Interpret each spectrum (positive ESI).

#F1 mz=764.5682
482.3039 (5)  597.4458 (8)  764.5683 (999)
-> Best ion formula, uncertain: C42H79NNaO9+. This ion alone may not settle the call. RT = 7.3 min

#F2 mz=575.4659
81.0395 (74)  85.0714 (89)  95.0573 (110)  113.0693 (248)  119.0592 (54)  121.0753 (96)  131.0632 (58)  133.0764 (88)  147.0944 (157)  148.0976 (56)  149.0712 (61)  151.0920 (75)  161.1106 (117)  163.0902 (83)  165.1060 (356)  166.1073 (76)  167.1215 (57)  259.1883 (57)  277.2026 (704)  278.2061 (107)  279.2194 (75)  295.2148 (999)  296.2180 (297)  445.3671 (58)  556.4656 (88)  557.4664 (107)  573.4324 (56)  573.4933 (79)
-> By mass alone: 133.0764 C8H9N2+, 121.0753 C7H9N2+. RT = 7.3 min

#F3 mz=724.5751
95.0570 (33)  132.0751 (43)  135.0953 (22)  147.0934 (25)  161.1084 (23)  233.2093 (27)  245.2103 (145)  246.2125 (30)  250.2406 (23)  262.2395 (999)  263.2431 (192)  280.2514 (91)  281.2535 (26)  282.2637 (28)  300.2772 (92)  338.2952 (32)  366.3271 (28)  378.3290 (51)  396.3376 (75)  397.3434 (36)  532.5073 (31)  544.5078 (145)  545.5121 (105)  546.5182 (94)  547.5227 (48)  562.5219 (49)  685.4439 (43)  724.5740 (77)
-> Best ion formula, uncertain: C42H78NO8+. RT = 7.4 min

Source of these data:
Organism: Ramaria sandaracina var. sandaracina
MS platform: impact HD
This injection: material: mushroom fruiting body tissue; setting: wild collected, mushroom festival, rural; extract: methanol
Dataset: Mount Pisgah Mushrooms 2019 Samples
